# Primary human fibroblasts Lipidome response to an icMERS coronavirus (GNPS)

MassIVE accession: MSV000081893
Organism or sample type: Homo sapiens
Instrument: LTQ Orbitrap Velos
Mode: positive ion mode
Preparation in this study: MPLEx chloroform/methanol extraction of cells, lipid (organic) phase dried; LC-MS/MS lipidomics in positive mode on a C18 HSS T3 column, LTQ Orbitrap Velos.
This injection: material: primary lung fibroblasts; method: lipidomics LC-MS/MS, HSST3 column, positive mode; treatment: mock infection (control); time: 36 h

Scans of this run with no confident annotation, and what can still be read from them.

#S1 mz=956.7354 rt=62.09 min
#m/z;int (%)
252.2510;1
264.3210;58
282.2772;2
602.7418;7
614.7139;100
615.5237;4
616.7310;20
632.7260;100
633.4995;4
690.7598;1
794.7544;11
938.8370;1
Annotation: Composition C54H102NO12+; not identified further. This scan alone may not settle the call.

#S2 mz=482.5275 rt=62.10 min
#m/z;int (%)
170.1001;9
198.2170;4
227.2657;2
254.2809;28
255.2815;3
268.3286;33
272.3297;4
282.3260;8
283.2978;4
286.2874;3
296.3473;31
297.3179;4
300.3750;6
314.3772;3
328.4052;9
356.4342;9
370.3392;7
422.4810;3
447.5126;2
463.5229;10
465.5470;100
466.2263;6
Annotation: Composition C32H68NO+; not identified further. This scan alone may not settle the call. Much of the strong signal is not assigned to this ion.

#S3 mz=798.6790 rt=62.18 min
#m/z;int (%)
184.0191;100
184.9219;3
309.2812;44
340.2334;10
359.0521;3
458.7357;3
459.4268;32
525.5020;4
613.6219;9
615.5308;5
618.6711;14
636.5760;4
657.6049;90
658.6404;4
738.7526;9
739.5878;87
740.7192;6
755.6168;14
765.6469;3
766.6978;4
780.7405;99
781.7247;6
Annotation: Composition C47H92NO8+; not identified further. This scan alone may not settle the call. Much of the strong signal is not assigned to this ion.

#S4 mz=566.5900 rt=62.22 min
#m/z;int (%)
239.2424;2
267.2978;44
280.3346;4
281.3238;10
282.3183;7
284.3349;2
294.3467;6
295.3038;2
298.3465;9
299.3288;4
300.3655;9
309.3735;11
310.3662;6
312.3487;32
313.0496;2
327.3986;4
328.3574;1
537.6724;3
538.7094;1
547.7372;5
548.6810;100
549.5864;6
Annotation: Reads as inorganic or metal-containing ion. This scan alone may not settle the call.

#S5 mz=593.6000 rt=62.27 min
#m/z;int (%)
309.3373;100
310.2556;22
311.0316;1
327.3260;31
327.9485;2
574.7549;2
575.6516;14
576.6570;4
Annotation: Ion formula probably C38H77N2O2+. This scan alone may not settle the call.
Possible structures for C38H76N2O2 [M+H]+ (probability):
  CCCCCCCCCCCCCCCCCC(=O)NCCNC(=O)CCCCCCCCCCCCCCCCC 0.35
  not listed 0.65
Peaks:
  327.3260 C21H43O2+

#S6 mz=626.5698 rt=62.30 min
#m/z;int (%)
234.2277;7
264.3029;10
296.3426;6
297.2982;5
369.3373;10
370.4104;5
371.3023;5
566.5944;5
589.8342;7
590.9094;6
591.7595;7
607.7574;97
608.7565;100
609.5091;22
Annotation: Ion formula probably C38H76NO5+.

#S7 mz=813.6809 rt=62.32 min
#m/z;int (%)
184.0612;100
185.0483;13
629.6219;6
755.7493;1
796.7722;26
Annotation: Ion formula probably C47H94N2O6P+.
Peaks:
  629.6219 C43H81O2+

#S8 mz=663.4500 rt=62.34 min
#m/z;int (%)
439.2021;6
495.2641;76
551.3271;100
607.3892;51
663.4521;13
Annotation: [M+H]+ of C42H63O4P; probably Tris(2,4-di-tert-butylphenyl)phosphate, CC(C)(C)c1ccc(OP(=O)(Oc2ccc(C(C)(C)C)cc2C(C)(C)C)Oc2ccc(C(C)(C)C)cc2C(C)(C)C)c(C(C)(C)C)c1 or a near isomer. Class: Organic phosphoric acids and derivatives.
Possible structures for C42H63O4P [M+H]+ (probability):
  Tris(2,4-di-tert-butylphenyl)phosphate, CC(C)(C)c1ccc(OP(=O)(Oc2ccc(C(C)(C)C)cc2C(C)(C)C)Oc2ccc(C(C)(C)C)cc2C(C)(C)C)c(C(C)(C)C)c1 0.40
  tris(3,5-ditert-butylphenyl) phosphate, CC(C)(C)c1cc(OP(=O)(Oc2cc(C(C)(C)C)cc(C(C)(C)C)c2)Oc2cc(C(C)(C)C)cc(C(C)(C)C)c2)cc(C(C)(C)C)c1 0.04
  not listed 0.56
Peaks:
  439.2021 C26H32O4P+
  495.2641 C30H40O4P+
  551.3271 C34H48O4P+
  607.3892 C38H56O4P+ (C4H8 lost)
  663.4521 C42H64O4P+ precursor

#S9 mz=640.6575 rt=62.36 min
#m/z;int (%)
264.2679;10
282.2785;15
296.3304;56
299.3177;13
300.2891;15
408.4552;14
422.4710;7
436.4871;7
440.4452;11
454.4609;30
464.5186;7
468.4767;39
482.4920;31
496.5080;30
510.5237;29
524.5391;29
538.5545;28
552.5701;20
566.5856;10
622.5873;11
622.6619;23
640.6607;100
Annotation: Ranked ion formulas (unconfirmed): C41H86NO3+ (score 0.29, explains 91%). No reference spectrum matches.

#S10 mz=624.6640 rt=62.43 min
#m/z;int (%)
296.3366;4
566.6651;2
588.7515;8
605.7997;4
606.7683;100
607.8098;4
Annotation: Reads as inorganic or metal-containing ion.

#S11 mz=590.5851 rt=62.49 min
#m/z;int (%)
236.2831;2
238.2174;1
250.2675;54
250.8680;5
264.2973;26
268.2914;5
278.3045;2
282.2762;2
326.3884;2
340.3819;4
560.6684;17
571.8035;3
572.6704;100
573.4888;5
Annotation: Composition C39H76NO2+; not identified further. This scan alone may not settle the call. Much of the strong signal is not assigned to this ion.

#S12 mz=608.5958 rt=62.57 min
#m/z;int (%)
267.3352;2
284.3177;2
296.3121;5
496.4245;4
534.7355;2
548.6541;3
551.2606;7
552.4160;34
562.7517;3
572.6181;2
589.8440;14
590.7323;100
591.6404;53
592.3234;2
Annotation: Ion formula probably C39H78NO3+. This scan alone may not settle the call.

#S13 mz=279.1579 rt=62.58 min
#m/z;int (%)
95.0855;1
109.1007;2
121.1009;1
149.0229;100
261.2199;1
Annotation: Tentatively Dibutyl phthalate, CCCCOC(=O)c1ccccc1C(=O)OCCCC or a related isomer (C16H22O4, [M+H]+). Class: Benzene and substituted derivatives.
Possible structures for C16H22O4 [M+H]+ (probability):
  Dibutyl phthalate, CCCCOC(=O)c1ccccc1C(=O)OCCCC 0.52
  Diisobutyl phthalate, CC(C)COC(=O)c1ccccc1C(=O)OCC(C)C 0.07
  MEHP, CCCCC(CC)COC(=O)c1ccccc1C(=O)O 0.05
  not listed 0.36
Peaks:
  149.0229 C8H5O3+

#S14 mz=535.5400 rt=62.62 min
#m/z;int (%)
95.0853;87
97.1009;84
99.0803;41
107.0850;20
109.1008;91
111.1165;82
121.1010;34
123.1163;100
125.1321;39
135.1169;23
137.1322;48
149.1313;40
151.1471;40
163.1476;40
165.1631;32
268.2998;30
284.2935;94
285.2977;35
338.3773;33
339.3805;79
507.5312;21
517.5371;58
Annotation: Low-mass fragments fit 165.1631 C12H21+, 163.1476 C12H19+, 151.1471 C11H19+, 149.1313 C11H17+, 137.1322 C10H17+, 135.1169 C10H15+, 125.1321 C9H17+, 123.1163 C9H15+, 121.1010 C9H13+, 111.1165 C8H15+, 109.1008 C8H13+, 107.0850 C8H11+, 97.1009 C7H13+, 95.0853 C7H11+. No confident formula. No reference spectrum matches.

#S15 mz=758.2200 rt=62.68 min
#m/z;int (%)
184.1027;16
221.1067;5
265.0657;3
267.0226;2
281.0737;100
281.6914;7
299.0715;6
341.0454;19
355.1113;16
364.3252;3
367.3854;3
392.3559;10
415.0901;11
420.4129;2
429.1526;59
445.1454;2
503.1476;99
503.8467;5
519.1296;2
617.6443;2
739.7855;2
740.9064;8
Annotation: Reads as siloxane background ion. This scan alone may not settle the call.
